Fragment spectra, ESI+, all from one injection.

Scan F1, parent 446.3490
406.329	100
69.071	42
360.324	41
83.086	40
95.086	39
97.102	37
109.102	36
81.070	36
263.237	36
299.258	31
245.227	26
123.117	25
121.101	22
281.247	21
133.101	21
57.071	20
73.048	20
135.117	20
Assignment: Likely formula C24H44O6 ([M+NH4]+, ion C24H48NO6+). This scan alone may not settle the call. Estimated probability 0.80. Observed at 12.0 min.

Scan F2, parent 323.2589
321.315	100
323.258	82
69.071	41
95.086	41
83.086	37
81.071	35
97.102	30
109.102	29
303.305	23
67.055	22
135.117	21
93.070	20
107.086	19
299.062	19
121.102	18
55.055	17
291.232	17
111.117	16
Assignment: Neutral losses: CH4O to 291.232. The ion is C20H35O3+. Estimated probability 0.99. Observed at 12.0 min.

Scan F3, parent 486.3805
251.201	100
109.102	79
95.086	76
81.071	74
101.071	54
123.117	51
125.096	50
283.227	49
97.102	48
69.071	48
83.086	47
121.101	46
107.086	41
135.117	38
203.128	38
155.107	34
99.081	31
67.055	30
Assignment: Likely formula C27H48O6 ([M+NH4]+, ion C27H52NO6+). Estimated probability 0.84. Observed at 12.0 min.

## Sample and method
Listed for the study as a whole: Synechococcus, environmental samples
MS platform: Q Exactive HF-X
Study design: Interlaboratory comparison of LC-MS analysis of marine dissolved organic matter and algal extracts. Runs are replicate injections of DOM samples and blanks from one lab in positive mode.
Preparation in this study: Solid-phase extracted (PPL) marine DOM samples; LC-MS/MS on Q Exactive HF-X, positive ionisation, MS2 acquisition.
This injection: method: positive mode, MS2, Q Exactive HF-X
Project: DOM Interlab-LCMS 2021 - lab 18
Tags: DOM, Interlab LCMS
